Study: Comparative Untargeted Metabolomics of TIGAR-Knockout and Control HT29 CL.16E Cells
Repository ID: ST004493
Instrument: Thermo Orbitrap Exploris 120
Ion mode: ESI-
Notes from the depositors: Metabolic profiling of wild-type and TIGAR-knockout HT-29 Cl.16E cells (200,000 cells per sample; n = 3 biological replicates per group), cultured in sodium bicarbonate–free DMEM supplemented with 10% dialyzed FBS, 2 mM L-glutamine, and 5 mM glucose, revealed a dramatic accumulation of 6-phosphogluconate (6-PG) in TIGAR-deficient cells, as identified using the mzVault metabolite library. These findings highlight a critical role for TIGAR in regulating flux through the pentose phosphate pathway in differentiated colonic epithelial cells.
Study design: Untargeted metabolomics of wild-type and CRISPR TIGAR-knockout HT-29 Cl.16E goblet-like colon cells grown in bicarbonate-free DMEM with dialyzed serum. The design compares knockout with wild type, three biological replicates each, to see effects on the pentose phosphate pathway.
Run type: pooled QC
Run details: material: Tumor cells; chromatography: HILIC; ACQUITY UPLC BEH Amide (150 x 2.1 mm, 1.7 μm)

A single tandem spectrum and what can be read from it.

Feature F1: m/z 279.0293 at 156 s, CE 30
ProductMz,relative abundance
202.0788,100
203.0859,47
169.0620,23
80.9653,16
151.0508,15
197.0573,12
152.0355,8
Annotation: Fragments with one fitting formula: 169.0620 C7H9N2O3-, 151.0508 C7H7N2O2-. Formula: undetermined. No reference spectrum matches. The spectrum may be mixed.
